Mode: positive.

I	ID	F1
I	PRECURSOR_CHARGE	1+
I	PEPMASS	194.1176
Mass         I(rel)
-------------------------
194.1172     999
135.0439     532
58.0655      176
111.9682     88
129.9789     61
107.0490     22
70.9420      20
[M]+ of C11H16NO2; best candidate, uncertain: (4-carboxyphenyl)methyl-trimethylazanium, C[N+](C)(C)Cc1ccc(C(=O)O)cc1. Estimated probability 0.58. It comes off at 361 s.
Possible structures for C11H16NO2 [M]+ (probability): 0.58 (4-carboxyphenyl)methyl-trimethylazanium, C[N+](C)(C)Cc1ccc(C(=O)O)cc1; 0.06 (3-carboxyphenyl)methyl-trimethylazanium, C[N+](C)(C)Cc1cccc(C(=O)O)c1; 0.36 not listed
Peak assignments: 194.1172 C11H16NO2+ (precursor); 135.0439 C8H7O2+ (C3H9N lost); 107.0490 C7H7O+ (C4H9NO lost); 58.0655 C3H8N+

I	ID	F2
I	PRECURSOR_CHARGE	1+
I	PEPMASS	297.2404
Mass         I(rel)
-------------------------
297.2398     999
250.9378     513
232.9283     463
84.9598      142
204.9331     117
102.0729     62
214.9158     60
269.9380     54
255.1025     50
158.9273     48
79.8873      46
Likely inorganic or metal-containing ion. Estimated probability 0.80. It comes off at 355 s.

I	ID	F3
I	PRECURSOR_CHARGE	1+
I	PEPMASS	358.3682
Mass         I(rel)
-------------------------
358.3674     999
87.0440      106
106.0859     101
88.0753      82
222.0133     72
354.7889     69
The ion is C22H48NO2+. Estimated probability 0.92. It comes off at 362 s.
Possible structures (probability): 0.30 behenic-acid, CCCCCCCCCCCCCCCCCCCCCC(=O)O as [M+NH4]+; 0.05 2-[2-hydroxyethyl(octadecan-2-yl)amino]ethanol, CCCCCCCCCCCCCCCCC(C)N(CCO)CCO as [M+H]+; 0.65 not listed
Peak assignments: 358.3674 C22H48NO2+ (precursor); 106.0859 C4H12NO2+; 88.0753 C4H10NO+; 87.0440 C4H7O2+

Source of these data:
Mass spectrometer: Q Exactive
Drug class: beta-lactam
Method: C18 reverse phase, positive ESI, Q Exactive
Material: drug tablet or capsule
Treatment: Amoxicillin
Extract: methanol-water (1:1)
Title: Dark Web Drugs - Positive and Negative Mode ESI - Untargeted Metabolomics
